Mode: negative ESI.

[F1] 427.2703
# s [30-100%]
59.0139 [C2H3O2-]
# w [0-5%]
151.0396; 175.0764; 203.0708; 367.1355; 383.1478
Best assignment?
Ion formula probably C23H39O7-. (p = 0.67). CE 27.5.

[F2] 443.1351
# s [30-100%]
257.0821 [C15H13O4-]; 267.0301; 282.0536 [C16H10O5-•]; 425.1247 [C23H21O8- (loss of H2O)]
# m [5-30%]
146.0375; 191.0715 [C11H11O3-]; 202.0275 [C11H6O4-•]; 211.0403 [C13H7O3-]; 239.0352; 283.0585
Best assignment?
C23H23O9-; most likely C23H24O9 as [M-H]-. No structure assigned. (p = 0.84). CE 27.5.

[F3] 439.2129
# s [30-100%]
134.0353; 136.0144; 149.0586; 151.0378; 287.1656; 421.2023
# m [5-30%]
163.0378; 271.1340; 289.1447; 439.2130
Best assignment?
Composition C26H31O6-; not identified further. Much of the strong signal is not assigned to this ion. CE 27.5.

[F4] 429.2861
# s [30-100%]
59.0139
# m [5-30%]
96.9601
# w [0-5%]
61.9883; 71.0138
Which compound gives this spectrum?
Formula candidates: C23H41O7- 0.66. By mass alone: 59.0139 C2H3O2-. CE 27.5.

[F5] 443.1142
# s [30-100%]
257.0820 [C15H13O4-]; 267.0299; 282.0535 [C16H10O5-•]; 425.1248
# m [5-30%]
59.0139 [C2H3O2-]; 146.0374 [C9H6O2-•]; 191.0714 [C11H11O3-]; 202.0271 [C11H6O4-•]; 239.0351; 283.0584
Which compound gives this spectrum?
Ion formula probably C26H19O7-. (p = 0.62). CE 27.5.

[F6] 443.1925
# s [30-100%]
59.0139 [C2H3O2-]; 281.1396 [C15H21O5-]
# m [5-30%]
71.0139 [C3H3O2-]; 87.0089 [C3H3O3-]; 113.0245 [C5H5O3-]; 123.0817 [C8H11O-]; 145.0298 [C9H5O2-]; 171.1178 [C13H15-]; 179.0715 [C10H11O3-]; 237.1500 [C14H21O3-]
Which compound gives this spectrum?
Likely CC(C=CC1(O)C2(C)COC1(C)CC(O)C2)=CC(=O)OC1OC(CO)C(O)C(O)C1O or a close isomer (C21H32O10, [M-H]-). (p = 0.76). CE 27.5.
Chance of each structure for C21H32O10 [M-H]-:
CC(C=CC1(O)C2(C)COC1(C)CC(O)C2)=CC(=O)OC1OC(CO)C(O)C(O)C1O: 0.33
dihydrophaseic acid 4-O-glucoside, CC(C=CC1(O)C2(C)COC1(C)CC(OC1OC(CO)C(O)C(O)C1O)C2)=CC(=O)O: 0.04
other: 0.63

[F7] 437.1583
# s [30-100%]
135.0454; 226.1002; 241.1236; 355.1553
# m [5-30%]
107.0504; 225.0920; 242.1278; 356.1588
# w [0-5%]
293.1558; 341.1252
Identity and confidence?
By mass alone: 107.0504 C7H7O-. CE 27.5.

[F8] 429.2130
# s [30-100%]
59.0138 [C2H3O2-]
Which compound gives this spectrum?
Ion formula probably C21H33O9-. (p = 0.84). CE 27.5.

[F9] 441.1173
# s [30-100%]
59.0139 [C2H3O2-]; 61.9883; 71.0139 [C3H3O2-]; 89.0246 [C3H5O3-]; 101.0247 [C4H5O3-]; 179.0558 [C6H11O6-]
# m [5-30%]
85.0295 [C4H5O2-]; 113.0249 [C5H5O3-]; 119.0355 [C4H7O4-]; 177.0195 [C9H5O4-]
Which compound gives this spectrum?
Ion formula probably C17H26ClO11-. (p = 0.51). CE 27.5.

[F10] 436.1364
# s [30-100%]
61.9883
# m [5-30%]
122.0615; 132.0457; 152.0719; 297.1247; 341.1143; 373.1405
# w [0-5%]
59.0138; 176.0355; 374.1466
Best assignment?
Formula candidates: C19H22N3O9- 0.83. Assuming C19H22N3O9-: main product ions: 341.1143 C18H17N2O5-, 297.1247 C17H17N2O3-, 152.0719 C8H10NO2-, 132.0457 C8H6NO-, 122.0615 C7H8NO-. CE 27.5.

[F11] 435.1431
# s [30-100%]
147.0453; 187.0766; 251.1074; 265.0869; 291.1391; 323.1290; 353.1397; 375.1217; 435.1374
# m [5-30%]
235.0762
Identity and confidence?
Losses from the precursor: C2H4O2 to 375.1217. CE 27.5.

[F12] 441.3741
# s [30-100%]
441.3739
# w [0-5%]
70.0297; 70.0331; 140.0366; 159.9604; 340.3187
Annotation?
Ion formula probably C30H49O2-. CE 27.5.

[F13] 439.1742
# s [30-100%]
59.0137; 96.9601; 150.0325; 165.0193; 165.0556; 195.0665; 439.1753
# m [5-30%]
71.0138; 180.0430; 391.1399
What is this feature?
By mass alone: 71.0138 C3H3O2-, 59.0137 C2H3O2-. CE 27.5.

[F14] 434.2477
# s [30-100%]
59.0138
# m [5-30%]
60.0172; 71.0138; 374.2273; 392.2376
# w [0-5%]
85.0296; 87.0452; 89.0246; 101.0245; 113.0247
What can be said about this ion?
By mass alone: 71.0138 C3H3O2-, 59.0138 C2H3O2-. CE 27.5.

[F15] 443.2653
# s [30-100%]
59.0138 [C2H3O2-]; 133.0297 [C8H5O2-]; 239.1079 [C16H15O2-]
# m [5-30%]
96.9605; 175.0767 [C11H11O2-]; 240.1107; 282.0530; 309.2072 [C18H29O4-]; 311.2222 [C18H31O4-]
# w [0-5%]
223.1704 [C14H23O2-]
Annotation?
Ion formula probably C23H39O8-. (p = 0.63). CE 27.5.

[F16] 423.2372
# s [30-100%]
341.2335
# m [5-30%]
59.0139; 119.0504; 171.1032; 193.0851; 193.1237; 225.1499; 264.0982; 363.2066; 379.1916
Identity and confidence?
By mass alone: 171.1032 C9H15O3-, 59.0139 C2H3O2-. CE 27.5.

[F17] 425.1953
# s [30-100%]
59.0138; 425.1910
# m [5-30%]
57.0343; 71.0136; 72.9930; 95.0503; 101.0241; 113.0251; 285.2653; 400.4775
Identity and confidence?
Formula candidates: C18H34O9P- 0.66. The first would be C18H35O9P as [M-H]-. Assuming C18H34O9P-: peaks explained: 113.0251 C5H5O3-, 101.0241 C4H5O3-, 95.0503 C6H7O-, 72.9930 C2HO3-, 71.0136 C3H3O2-, 59.0138 C2H3O2-, 57.0343 C3H5O-. CE 27.5.

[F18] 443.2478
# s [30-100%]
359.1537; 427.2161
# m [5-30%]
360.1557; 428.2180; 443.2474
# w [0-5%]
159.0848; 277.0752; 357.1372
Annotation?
Formula candidates: C23H39O6S- 0.82. The first would be C23H40O6S as [M-H]-. Assuming C23H39O6S-: assigned ions: 427.2161 C22H35O6S-, 359.1537 C17H27O6S-, 159.0848 C8H15OS-. CE 27.5.

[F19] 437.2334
# s [30-100%]
225.0922 [C15H13O2-]; 295.1704 [C20H23O2-]; 437.2319 [precursor]
# m [5-30%]
193.0502 [C10H9O4-]; 226.0959; 239.1073 [C16H15O2-]; 251.1081 [C17H15O2-]; 269.0822 [C16H13O4-]; 283.0980 [C17H15O4-]; 339.1596
Which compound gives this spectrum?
C27H33O5-; most likely C27H34O5 as [M-H]-. No structure assigned. (p = 0.79). CE 27.5.

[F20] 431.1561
# s [30-100%]
59.0139 [C2H3O2-]; 268.0379
# m [5-30%]
71.0139 [C3H3O2-]; 73.0295 [C3H5O2-]; 89.0245 [C3H5O3-]; 101.0246 [C4H5O3-]; 113.0247 [C5H5O3-]; 137.0247 [C7H5O3-]; 138.0199; 209.0820 [C11H13O4-]
What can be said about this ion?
C19H27O11-; most likely C19H28O11 as [M-H]-. No structure assigned. (p = 0.88). CE 27.5.

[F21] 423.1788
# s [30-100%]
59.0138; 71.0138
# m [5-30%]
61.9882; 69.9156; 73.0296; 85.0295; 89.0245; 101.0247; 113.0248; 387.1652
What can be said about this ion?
By mass alone: 113.0248 C5H5O3-, 101.0247 C4H5O3-, 89.0245 C3H5O3-, 85.0295 C4H5O2-, 73.0296 C3H5O2-, 71.0138 C3H3O2-, 59.0138 C2H3O2-. Commonly read as 89.0245 (lactate), though other structures fit. CE 27.5.

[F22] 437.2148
# s [30-100%]
59.0139 [C2H3O2-]; 71.0139 [C3H3O2-]; 80.9652; 88.0405 [C3H6NO2-]; 96.9603; 146.0825 [C6H12NO3-]; 218.1036 [C9H16NO5-]
# m [5-30%]
89.0247 [C3H5O3-]; 116.9286; 317.0549
What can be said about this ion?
Ion formula probably C18H33N2O10-. (p = 0.67). CE 27.5.

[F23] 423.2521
# s [30-100%]
255.2331 [C16H31O2-]
# m [5-30%]
78.9591 [O3P-]; 110.9855 [CH4O4P-]; 167.0115 [C4H8O5P-]; 256.2363; 423.2518 [precursor]
# w [0-5%]
185.0222
Best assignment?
[M-H]- of C20H41O7P; a weak lead is CCCCCCCCCCCCCCCC(=O)OCC(O)COP(=O)(O)OC or something close to it. (p = 0.56). CE 27.5.
Chance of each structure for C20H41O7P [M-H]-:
CCCCCCCCCCCCCCCC(=O)OCC(O)COP(=O)(O)OC: 0.56
CCCCCCCCCCCCCCCC(=O)OC(CO)COP(=O)(O)OC (in silico): 0.04
(2-methoxy-3-phosphonooxypropyl) hexadecanoate, CCCCCCCCCCCCCCCC(=O)OCC(COP(=O)(O)O)OC: 0.04
other: 0.36

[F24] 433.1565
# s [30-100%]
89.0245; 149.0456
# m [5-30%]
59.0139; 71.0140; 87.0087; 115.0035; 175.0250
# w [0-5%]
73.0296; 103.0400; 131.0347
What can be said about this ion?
By mass alone: 149.0456 C5H9O5-, 115.0035 C4H3O4-, 89.0245 C3H5O3-, 87.0087 C3H3O3-, 71.0140 C3H3O2-, 59.0139 C2H3O2-. Commonly read as 89.0245 (lactate), though other structures fit. CE 27.5.

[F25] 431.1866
# s [30-100%]
311.0565; 387.1966 [C26H27O3- (loss of CO2)]; 431.1864 [precursor]
# m [5-30%]
59.0139 [C2H3O2-]; 235.0764 [C16H11O2-]; 236.0842 [C16H12O2-•]; 264.0796 [C17H12O3-•]; 283.0611 [C16H11O5-]; 341.0672; 388.1996
What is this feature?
Ion formula probably C27H27O5-. (p = 0.59). CE 27.5.
Chance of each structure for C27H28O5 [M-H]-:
aspulvinone H, CC(C)=CCc1cc(C=C2OC(=O)C(c3ccc(O)c(CC=C(C)C)c3)=C2O)ccc1O: 0.31
CC1(C)CCc2cc(C=C3OC(=O)C(c4ccc5c(c4)CCC(C)(C)O5)=C3O)ccc2O1: 0.05
other: 0.64

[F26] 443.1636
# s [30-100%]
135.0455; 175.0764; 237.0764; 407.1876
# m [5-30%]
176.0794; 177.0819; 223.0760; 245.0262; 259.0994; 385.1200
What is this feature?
Losses from the precursor: HCl to 407.1876. CE 27.5.

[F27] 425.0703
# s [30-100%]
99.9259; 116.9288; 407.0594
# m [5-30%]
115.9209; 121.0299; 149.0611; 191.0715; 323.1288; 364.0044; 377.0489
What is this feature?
Losses from the precursor: H2O to 407.0594. CE 27.5.

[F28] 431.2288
# s [30-100%]
59.0139 [C2H3O2-]
# m [5-30%]
283.0614; 311.0563
# w [0-5%]
71.0138; 117.0349; 312.0594; 341.0668; 389.2165
What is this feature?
Ion formula probably C21H35O9-. (p = 0.78). CE 27.5.

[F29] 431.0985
# s [30-100%]
165.0558 [C9H9O3-]; 193.0506 [C10H9O4-]
# m [5-30%]
58.0060; 59.0138 [C2H3O2-]; 93.0347 [C6H5O-]; 107.0504 [C7H7O-]; 134.0376 [C8H6O2-•]; 149.0609 [C9H9O2-]; 178.0271 [C9H6O4-•]; 431.0978 [precursor]
Best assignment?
[M-H]- of C21H20O10; a weak lead is Cimicifugic acid F, COc1ccc(C=CC(=O)OC(C(=O)O)C(O)(Cc2ccc(O)cc2)C(=O)O)cc1O or something close to it. (p = 0.51). CE 27.5.
Chance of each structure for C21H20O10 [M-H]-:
Cimicifugic acid F, COc1ccc(C=CC(=O)OC(C(=O)O)C(O)(Cc2ccc(O)cc2)C(=O)O)cc1O: 0.28
Cimicifugic acid E, COc1cc(C=CC(=O)OC(C(=O)O)C(O)(Cc2ccc(O)cc2)C(=O)O)ccc1O: 0.19
COc1cc(C=CC(=O)OC(Cc2ccc(O)cc2)(C(=O)O)C(O)C(=O)O)ccc1O (in silico): 0.05
other: 0.48

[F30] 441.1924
# s [30-100%]
237.0922 [C16H13O2-]; 281.0821 [C17H13O4-]
# m [5-30%]
161.0246 [C9H5O3-]; 238.0954; 239.1079 [C16H15O2-]; 282.0857; 297.0770 [C17H13O5-]; 441.1897 [precursor]
# w [0-5%]
146.0374; 225.0914
What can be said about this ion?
C25H29O7-; most likely C25H30O7 as [M-H]-. No structure assigned. (p = 0.85). CE 27.5.

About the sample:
Source given for the study: Amorpha fruticosa
Mass spectrometer: Q Exactive
Title: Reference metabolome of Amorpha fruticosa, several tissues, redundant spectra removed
